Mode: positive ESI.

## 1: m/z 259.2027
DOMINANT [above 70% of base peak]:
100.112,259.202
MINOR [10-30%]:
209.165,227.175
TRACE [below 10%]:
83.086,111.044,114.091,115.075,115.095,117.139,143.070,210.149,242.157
Tentatively 7-(6-aminohexylamino)-7-oxoheptanoic acid, NCCCCCCNC(=O)CCCCCC(=O)O or a related isomer (C13H26N2O3, [M+H]+). Estimated probability 0.52. Eluted at 41 s.
Fragment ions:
- 100.112 C6H14N+
- 111.044 C6H7O2+
- 114.091 C6H12NO+
- 117.139 C6H17N2+
- 209.165 C12H21N2O+ (loss of CH6O2)
- 210.149 C12H20NO2+ (loss of CH7NO)
- 227.175 C12H23N2O2+ (loss of CH4O)
- 259.202 C13H27N2O3+ (precursor)
Ranked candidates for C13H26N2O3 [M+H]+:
- methyl 6-(6-aminohexylamino)-6-oxohexanoate, COC(=O)CCCCC(=O)NCCCCCCN (30%)
- 7-(6-aminohexylamino)-7-oxoheptanoic acid, NCCCCCCNC(=O)CCCCCC(=O)O (18%)
- not listed (52%)

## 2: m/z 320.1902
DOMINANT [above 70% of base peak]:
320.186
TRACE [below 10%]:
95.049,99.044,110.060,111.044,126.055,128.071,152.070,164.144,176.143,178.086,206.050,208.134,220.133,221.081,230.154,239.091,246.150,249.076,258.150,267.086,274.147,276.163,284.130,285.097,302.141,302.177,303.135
Fragments with one fitting formula: 164.144 C11H18N+, 111.044 C6H7O2+, 110.060 C6H8NO+, 99.044 C5H7O2+, 95.049 C6H7O+. Eluted at 44 s.

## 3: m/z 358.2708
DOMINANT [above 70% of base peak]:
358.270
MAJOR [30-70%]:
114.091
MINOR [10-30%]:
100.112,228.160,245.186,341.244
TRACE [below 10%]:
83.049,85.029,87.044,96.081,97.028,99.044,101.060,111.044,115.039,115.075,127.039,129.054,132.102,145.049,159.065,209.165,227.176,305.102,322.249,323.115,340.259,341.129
[M+H]+ of C18H35N3O4; best candidate, uncertain: 6-[6-(6-aminohexanoylamino)hexanoylamino]hexanoic acid, NCCCCCC(=O)NCCCCCC(=O)NCCCCCC(=O)O. A better scan would help confirm this. Estimated probability 0.63. Eluted at 45 s.
Fragment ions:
- 85.029 C4H5O2+
- 87.044 C4H7O2+
- 96.081 C6H10N+
- 97.028 C5H5O2+
- 99.044 C5H7O2+
- 100.112 C6H14N+
- 101.060 C5H9O2+
- 111.044 C6H7O2+
- 114.091 C6H12NO+
- 127.039 C6H7O3+
- 129.054 C6H9O3+
- 132.102 C6H14NO2+
- 145.049 C6H9O4+
- 209.165 C12H21N2O+
- 227.176 C12H23N2O2+
- 228.160 C12H22NO3+
- 245.186 C12H25N2O3+
- 322.249 C18H32N3O2+ (loss of 2 H2O)
- 340.259 C18H34N3O3+ (loss of H2O)
- 341.244 C18H33N2O4+ (loss of NH3)
- 358.270 C18H36N3O4+ (precursor)
Ranked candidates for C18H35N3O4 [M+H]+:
- 6-[6-(6-aminohexanoylamino)hexanoylamino]hexanoic acid, NCCCCCC(=O)NCCCCCC(=O)NCCCCCC(=O)O (63%)
- not listed (37%)

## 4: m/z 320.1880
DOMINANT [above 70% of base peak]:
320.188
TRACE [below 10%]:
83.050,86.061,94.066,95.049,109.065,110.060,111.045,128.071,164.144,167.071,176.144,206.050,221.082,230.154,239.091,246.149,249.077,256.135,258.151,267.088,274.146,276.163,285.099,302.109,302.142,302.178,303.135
Neutral losses: H2O to 302.178, C2H6O to 274.146. Fragments with one fitting formula: 167.071 C9H11O3+, 128.071 C6H10NO2+, 111.045 C6H7O2+, 110.060 C6H8NO+, 109.065 C7H9O+, 95.049 C6H7O+, 94.066 C6H8N+, 86.061 C4H8NO+, 83.050 C5H7O+. Eluted at 45 s.

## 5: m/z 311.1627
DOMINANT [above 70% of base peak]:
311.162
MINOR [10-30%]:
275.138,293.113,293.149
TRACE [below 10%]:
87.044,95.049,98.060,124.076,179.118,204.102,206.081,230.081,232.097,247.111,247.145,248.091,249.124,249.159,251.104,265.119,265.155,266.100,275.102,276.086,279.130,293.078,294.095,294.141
Fragments with one fitting formula: 124.076 C7H10NO+, 98.060 C5H8NO+, 95.049 C6H7O+, 87.044 C4H7O2+. Eluted at 45 s.

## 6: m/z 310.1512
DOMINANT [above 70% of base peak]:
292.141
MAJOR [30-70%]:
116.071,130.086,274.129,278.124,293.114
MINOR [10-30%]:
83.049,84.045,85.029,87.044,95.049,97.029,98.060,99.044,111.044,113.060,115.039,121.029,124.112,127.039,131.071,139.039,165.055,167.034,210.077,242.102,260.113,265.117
C12H24NO8+; most likely C12H23NO8 as [M+H]+. No structure assigned. Estimated probability 0.95. Eluted at 46 s.
Fragment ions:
- 83.049 C5H7O+
- 84.045 C4H6NO+
- 85.029 C4H5O2+
- 87.044 C4H7O2+
- 95.049 C6H7O+
- 97.029 C5H5O2+
- 98.060 C5H8NO+
- 99.044 C5H7O2+
- 111.044 C6H7O2+
- 113.060 C6H9O2+
- 115.039 C5H7O3+
- 116.071 C5H10NO2+
- 121.029 C7H5O2+
- 124.112 C8H14N+
- 127.039 C6H7O3+
- 130.086 C6H12NO2+
- 131.071 C6H11O3+
- 139.039 C7H7O3+
- 165.055 C9H9O3+
- 167.034 C8H7O4+
- 210.077 C10H12NO4+
- 242.102 C11H16NO5+ (loss of CH8O3)
- 260.113 C11H18NO6+ (loss of CH6O2)
- 274.129 C12H20NO6+ (loss of 2 H2O)
- 278.124 C11H20NO7+ (loss of CH4O)

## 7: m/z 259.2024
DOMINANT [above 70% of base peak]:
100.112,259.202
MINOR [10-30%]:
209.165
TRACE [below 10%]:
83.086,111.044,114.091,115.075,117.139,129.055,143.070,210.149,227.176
Tentatively 7-(6-aminohexylamino)-7-oxoheptanoic acid, NCCCCCCNC(=O)CCCCCC(=O)O or a related isomer (C13H26N2O3, [M+H]+). Estimated probability 0.52. Eluted at 47 s.
Fragment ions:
- 100.112 C6H14N+
- 111.044 C6H7O2+
- 114.091 C6H12NO+
- 117.139 C6H17N2+
- 209.165 C12H21N2O+ (loss of CH6O2)
- 210.149 C12H20NO2+ (loss of CH7NO)
- 227.176 C12H23N2O2+ (loss of CH4O)
- 259.202 C13H27N2O3+ (precursor)
Ranked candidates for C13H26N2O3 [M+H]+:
- methyl 6-(6-aminohexylamino)-6-oxohexanoate, COC(=O)CCCCC(=O)NCCCCCCN (30%)
- 7-(6-aminohexylamino)-7-oxoheptanoic acid, NCCCCCCNC(=O)CCCCCC(=O)O (18%)
- not listed (52%)

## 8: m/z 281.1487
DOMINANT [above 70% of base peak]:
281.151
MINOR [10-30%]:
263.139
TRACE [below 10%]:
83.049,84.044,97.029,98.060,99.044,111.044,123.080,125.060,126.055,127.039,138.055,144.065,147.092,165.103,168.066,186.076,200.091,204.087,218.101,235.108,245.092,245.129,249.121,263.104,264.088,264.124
Best ion formula, uncertain: C14H21N2O4+. A better scan would help confirm this. Estimated probability 0.85. Eluted at 48 s.
Fragment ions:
- 83.049 C5H7O+
- 84.044 C4H6NO+
- 97.029 C5H5O2+
- 98.060 C5H8NO+
- 99.044 C5H7O2+
- 111.044 C6H7O2+
- 123.080 C8H11O+
- 125.060 C7H9O2+
- 126.055 C6H8NO2+
- 127.039 C6H7O3+
- 138.055 C7H8NO2+
- 144.065 C6H10NO3+
- 147.092 C9H11N2+
- 165.103 C9H13N2O+
- 168.066 C8H10NO3+
- 186.076 C8H12NO4+ (loss of C6H9N)
- 200.091 C9H14NO4+ (loss of C5H7N)
- 235.108 C12H15N2O3+ (loss of C2H6O)
- 245.129 C14H17N2O2+ (loss of 2 H2O)
- 263.139 C14H19N2O3+ (loss of H2O)
- 264.124 C14H18NO4+ (loss of NH3)
- 281.151 C14H21N2O4+ (precursor)

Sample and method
Source given for the study: environmental samples
MS platform: Q Exactive
Study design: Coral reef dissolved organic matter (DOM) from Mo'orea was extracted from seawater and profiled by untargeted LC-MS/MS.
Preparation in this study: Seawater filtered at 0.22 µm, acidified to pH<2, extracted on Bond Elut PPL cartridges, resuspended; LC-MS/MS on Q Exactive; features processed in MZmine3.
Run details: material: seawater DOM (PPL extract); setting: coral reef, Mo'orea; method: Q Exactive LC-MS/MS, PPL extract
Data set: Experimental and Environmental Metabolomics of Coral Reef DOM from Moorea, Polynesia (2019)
